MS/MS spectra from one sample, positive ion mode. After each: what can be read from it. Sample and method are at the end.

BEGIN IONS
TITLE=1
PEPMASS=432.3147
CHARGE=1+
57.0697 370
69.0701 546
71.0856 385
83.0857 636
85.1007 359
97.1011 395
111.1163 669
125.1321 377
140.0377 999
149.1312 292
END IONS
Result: Tentative formulas, best first: C23H46NO4S+ 0.68. Top candidate: [M+H]+ of C23H45NO4S. Assuming C23H46NO4S+: fragments: 140.0377 C3H10NO3S+, 125.1321 C9H17+, 111.1163 C8H15+, 97.1011 C7H13+, 85.1007 C6H13+, 83.0857 C6H11+, 71.0856 C5H11+, 69.0701 C5H9+, 57.0697 C4H9+. tR 6.6 min.

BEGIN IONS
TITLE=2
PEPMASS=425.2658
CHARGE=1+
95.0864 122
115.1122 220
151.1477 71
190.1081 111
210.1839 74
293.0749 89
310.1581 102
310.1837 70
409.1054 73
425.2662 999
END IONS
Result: By mass alone: 151.1477 C11H19+, 115.1122 C7H15O+, 95.0864 C7H11+. tR 6.1 min.

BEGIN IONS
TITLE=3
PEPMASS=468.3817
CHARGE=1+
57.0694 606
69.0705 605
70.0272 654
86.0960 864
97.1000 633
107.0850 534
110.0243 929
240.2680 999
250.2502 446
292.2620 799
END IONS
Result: By mass alone: 110.0243 C5H4NO2+, 107.0850 C8H11+, 86.0960 C5H12N+, 69.0705 C5H9+, 57.0694 C4H9+. tR 5.8 min.

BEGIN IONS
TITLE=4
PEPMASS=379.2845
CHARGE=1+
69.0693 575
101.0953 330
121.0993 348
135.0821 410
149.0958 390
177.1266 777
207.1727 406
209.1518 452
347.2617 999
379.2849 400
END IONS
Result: Composition C23H39O4+; not identified further. tR 5.6 min.

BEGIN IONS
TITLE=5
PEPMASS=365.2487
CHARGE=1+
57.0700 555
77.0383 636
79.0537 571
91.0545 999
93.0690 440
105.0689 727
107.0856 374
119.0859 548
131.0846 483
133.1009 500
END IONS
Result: By mass alone: 133.1009 C10H13+, 131.0846 C10H11+, 119.0859 C9H11+, 107.0856 C8H11+, 105.0689 C8H9+, 93.0690 C7H9+, 91.0545 C7H7+, 79.0537 C6H7+, 77.0383 C6H5+, 57.0700 C4H9+. tR 6.0 min.

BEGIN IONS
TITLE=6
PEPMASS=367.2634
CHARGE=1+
57.0710 55
119.0848 49 C9H11+
135.1159 89 C10H15+
161.1327 36
171.1159 68 C13H15+ (C12H20O2 lost)
177.1272 58 C12H17O+ (C13H18O lost)
189.1277 376 C13H17O+ (C12H18O lost)
311.2007 999 C21H27O2+ (C4H8 lost)
312.2035 312
367.2640 157 C25H35O2+ precursor
END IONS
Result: Ion formula probably C25H35O2+. Confidence 0.79. tR 6.4 min.

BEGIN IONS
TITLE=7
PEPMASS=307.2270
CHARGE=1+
55.0177 356 C3H3O+
55.0548 823 C4H7+
67.0544 283 C5H7+
79.0538 329 C6H7+
81.0696 506 C6H9+
95.0490 468 C6H7O+
95.0841 165
107.0486 235 C7H7O+
109.0648 999 C7H9O+ (C12H22O2 lost)
121.0644 186 C8H9O+ (C11H22O2 lost)
END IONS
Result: Ion C19H31O3+, likely [M+H]+ of C19H30O3; structure open. Confidence 0.83. tR 5.8 min.
Chance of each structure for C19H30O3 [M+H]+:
- 0.12 9-(3-methyl-5-pentylfuran-2-yl)non-8-enoic acid, CCCCCc1cc(C)c(C=CCCCCCCC(=O)O)o1
- 0.88 something else

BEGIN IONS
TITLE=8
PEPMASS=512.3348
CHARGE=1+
55.0542 153 C4H7+
57.0334 287 C3H5O+
57.0703 999 C4H9+
60.0445 221 C2H6NO+
71.0858 445 C5H11+
75.0440 411 C3H7O2+
85.1008 226 C6H13+
88.0387 304 C3H6NO2+
89.0597 410 C4H9O2+
98.9837 670 H4O4P+
END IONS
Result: Likely the lipid LPS O-18:0 (C24H50NO8P, [M+H]+). Confidence 0.71. tR 4.7 min.

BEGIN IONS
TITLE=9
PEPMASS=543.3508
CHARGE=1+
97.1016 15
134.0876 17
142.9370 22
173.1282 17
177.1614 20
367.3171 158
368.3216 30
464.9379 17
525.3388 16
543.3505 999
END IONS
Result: Neutral losses: C6H8O6 to 367.3171. By mass alone: 97.1016 C7H13+. tR 6.3 min.

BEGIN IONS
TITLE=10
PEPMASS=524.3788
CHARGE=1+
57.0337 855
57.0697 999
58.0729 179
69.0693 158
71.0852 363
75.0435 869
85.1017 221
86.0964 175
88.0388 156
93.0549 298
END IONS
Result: Tentative formulas, best first: C26H54NO9+ 0.58. Assuming C26H54NO9+: peaks explained: 93.0549 C3H9O3+, 85.1017 C6H13+, 75.0435 C3H7O2+, 71.0852 C5H11+, 69.0693 C5H9+, 57.0697 C4H9+, 57.0337 C3H5O+. tR 5.5 min.

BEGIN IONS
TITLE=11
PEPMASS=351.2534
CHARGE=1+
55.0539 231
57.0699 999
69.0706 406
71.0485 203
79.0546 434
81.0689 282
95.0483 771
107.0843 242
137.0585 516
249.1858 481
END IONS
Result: By mass alone: 81.0689 C6H9+, 79.0546 C6H7+, 69.0706 C5H9+, 57.0699 C4H9+, 55.0539 C4H7+. tR 4.8 min.

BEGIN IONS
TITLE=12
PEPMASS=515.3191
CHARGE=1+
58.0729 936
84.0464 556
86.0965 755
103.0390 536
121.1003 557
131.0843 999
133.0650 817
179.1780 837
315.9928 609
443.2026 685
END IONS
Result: By mass alone: 121.1003 C9H13+, 103.0390 C4H7O3+, 86.0965 C5H12N+. tR 4.8 min.

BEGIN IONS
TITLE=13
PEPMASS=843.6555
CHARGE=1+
69.0334 215 C4H5O+
86.0957 556 C5H12N+
104.1050 404
126.0888 216 C5H13NNaO+
146.9695 213
660.5887 999
661.5908 752
750.4360 226
784.5799 291 C42H84NNaO8P+ (C3H9N lost)
785.5845 296
END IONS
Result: Ion C45H93N2NaO8P+, likely [M+Na]+ of C45H93N2O8P; structure open. Class: Glycerophospholipids. This ion alone may not settle the call. Confidence 0.77. tR 5.6 min.

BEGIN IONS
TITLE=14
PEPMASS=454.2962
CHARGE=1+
55.0550 398 C4H7+
57.0329 104 C3H5O+
57.0695 329 C4H9+
69.0701 610 C5H9+
83.0849 233 C6H11+
85.1008 139 C6H13+
93.0680 213
145.0646 105 C10H9O+
162.0190 999
164.0190 152
END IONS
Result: Ion formula probably C28H40NO4+. This scan alone may not settle the call. Confidence 0.75. tR 6.4 min.

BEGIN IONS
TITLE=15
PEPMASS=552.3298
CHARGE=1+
88.0388 476 C3H6NO2+
106.0496 348 C3H8NO3+
155.0098 219 C3H8O5P+
275.2701 85
293.2834 156 C20H37O+
367.3206 999 C23H43O3+ (C3H8NO6P lost)
368.3237 235
369.3238 88
380.3157 117 C23H42NO3+ (C3H9O6P lost)
447.2874 102 C23H44O6P+ (C3H7NO3 lost)
END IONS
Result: Tentatively the lipid LPS 20:1 (C26H50NO9P, [M+H]+). Confidence 0.68. tR 4.9 min.

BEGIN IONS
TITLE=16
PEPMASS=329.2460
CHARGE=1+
57.0345 97 C3H5O+
57.0702 999 C4H9+
67.0546 98 C5H7+
71.0853 529 C5H11+
81.0698 233 C6H9+
85.1010 371 C6H13+
95.0850 277 C7H11+
109.0998 170
197.1332 107
329.2445 441 C20H34NaO2+ precursor
END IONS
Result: Ion formula probably C20H34NaO2+. This ion alone may not settle the call. Confidence 0.83. tR 6.0 min.

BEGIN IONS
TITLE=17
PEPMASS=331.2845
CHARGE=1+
55.0543 334 C4H7+
57.0696 999 C4H9+
72.0802 194
83.0852 342 C6H11+
85.1002 288 C6H13+
105.0318 195
105.0697 488 C8H9+
111.0787 165
121.0993 297
169.1004 139
END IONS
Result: Ion C19H39O4+, likely [M+H]+ of C19H38O4; structure open. Confidence 0.73. tR 6.1 min.

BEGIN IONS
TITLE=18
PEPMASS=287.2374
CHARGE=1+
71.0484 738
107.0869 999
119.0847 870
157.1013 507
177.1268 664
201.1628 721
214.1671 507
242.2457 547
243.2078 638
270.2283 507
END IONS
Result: Ion formula probably C20H31O+. tR 5.2 min.

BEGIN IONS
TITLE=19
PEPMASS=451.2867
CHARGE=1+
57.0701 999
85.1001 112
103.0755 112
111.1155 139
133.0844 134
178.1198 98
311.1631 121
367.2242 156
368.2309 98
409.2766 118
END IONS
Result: Neutral losses: C2H2O to 409.2766. By mass alone: 103.0755 C5H11O2+, 57.0701 C4H9+. tR 5.8 min.

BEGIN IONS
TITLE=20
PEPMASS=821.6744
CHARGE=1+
60.0804 34
89.0590 29
96.0579 29
131.0709 28
184.0726 999 C5H15NO4P+
185.0772 30
396.0890 48
638.5643 35
737.4479 31
821.6722 494 C45H94N2O8P+ precursor
END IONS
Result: Ion C45H94N2O8P+, likely [M+H]+ of C45H93N2O8P; structure open. Class: Glycerophospholipids. Confidence 0.79. tR 5.1 min.

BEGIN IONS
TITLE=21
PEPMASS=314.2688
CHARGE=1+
57.0697 999 C4H9+
69.0702 189 C5H9+
71.0860 157 C5H11+
77.0376 150 C6H5+
81.0702 168 C6H9+
95.0850 202 C7H11+
105.0695 190 C8H9+
107.0854 205 C8H11+
117.0685 224
119.0841 219
END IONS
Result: [M+H]+ of C18H35NO3; a weak lead is N-palmitoylglycine, CCCCCCCCCCCCCCCC(=O)NCC(=O)O or something close to it. Confidence 0.56. tR 5.4 min.
Chance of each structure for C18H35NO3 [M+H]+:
- 0.56 N-palmitoylglycine, CCCCCCCCCCCCCCCC(=O)NCC(=O)O
- 0.44 something else

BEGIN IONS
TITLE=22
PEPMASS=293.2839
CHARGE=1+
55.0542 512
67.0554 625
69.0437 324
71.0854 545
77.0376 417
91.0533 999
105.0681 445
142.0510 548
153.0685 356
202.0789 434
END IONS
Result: Ion formula probably C20H37O+. tR 6.4 min.

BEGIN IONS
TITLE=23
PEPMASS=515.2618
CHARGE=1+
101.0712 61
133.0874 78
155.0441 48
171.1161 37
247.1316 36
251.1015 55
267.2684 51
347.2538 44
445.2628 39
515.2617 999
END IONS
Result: By mass alone: 171.1161 C13H15+, 101.0712 C4H9N2O+. tR 6.2 min.

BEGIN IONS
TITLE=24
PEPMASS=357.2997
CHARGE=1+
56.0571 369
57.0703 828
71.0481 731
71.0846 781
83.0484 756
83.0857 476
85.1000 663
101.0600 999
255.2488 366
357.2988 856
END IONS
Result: Composition C21H41O4+; not identified further. tR 5.8 min.

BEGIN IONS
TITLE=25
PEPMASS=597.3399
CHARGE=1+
57.0692 140 C4H9+
95.0843 120
97.1007 90 C7H13+
98.9832 89 H4O4P+
155.0101 999 C3H8O5P+
317.0606 210
355.3202 887 C22H43O3+
356.3237 212
435.2874 122 C22H44O6P+ (C6H10O5 lost)
443.3349 96 C25H47O6+ (C3H7O5P lost)
END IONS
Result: Tentatively the lipid LPI 19:0 (C28H55O12P, [M+H-H2O]+). Confidence 0.67. tR 5.3 min.

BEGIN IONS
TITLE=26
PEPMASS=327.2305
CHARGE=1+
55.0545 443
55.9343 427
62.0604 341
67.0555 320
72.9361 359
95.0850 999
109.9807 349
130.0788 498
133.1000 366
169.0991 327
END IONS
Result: Composition C20H32NaO2+; not identified further. This ion alone may not settle the call. tR 4.9 min.

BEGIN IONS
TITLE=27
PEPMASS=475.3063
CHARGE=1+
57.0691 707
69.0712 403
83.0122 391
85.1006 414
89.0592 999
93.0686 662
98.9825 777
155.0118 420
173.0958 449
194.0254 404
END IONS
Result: By mass alone: 89.0592 C4H9O2+, 85.1006 C6H13+, 83.0122 C4H3O2+, 57.0691 C4H9+. tR 5.5 min.

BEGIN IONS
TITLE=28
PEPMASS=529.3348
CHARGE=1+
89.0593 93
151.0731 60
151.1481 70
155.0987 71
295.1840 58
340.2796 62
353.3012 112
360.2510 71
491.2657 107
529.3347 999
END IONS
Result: Neutral losses: C6H8O6 to 353.3012. By mass alone: 151.1481 C11H19+, 89.0593 C4H9O2+. tR 5.6 min.

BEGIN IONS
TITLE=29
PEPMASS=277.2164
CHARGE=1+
69.0694 331 C5H9+
79.0536 323 C6H7+ (C12H22O2 lost)
81.0687 999
93.0681 337
95.0848 430 C7H11+ (C11H18O2 lost)
107.0851 373 C8H11+ (C10H18O2 lost)
109.0654 333 C7H9O+ (C11H20O lost)
121.1012 413 C9H13+ (C9H16O2 lost)
135.1161 291 C10H15+ (C8H14O2 lost)
137.0590 864 C8H9O2+ (C10H20 lost)
END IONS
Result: Composition C18H29O2+; not identified further. Confidence 0.99. tR 5.1 min.

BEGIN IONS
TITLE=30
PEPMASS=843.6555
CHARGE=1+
85.1001 271
86.0960 279 C5H12N+
146.9820 147 C2H5NaO4P+
184.0726 608
189.1469 136
207.9976 170 C3H8NNaO6P+
660.5903 999
661.5925 478
784.5791 449 C42H84NNaO8P+ (C3H9N lost)
785.5779 341 C41H83N2NaO8P+ (C4H10 lost)
END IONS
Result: Ion C45H93N2NaO8P+, likely [M+Na]+ of C45H93N2O8P; structure open. Confidence 0.79. tR 6.2 min.

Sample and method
Sample origin: Tunicata
MS platform: 6545 Q-TOF LC/MS
Preparation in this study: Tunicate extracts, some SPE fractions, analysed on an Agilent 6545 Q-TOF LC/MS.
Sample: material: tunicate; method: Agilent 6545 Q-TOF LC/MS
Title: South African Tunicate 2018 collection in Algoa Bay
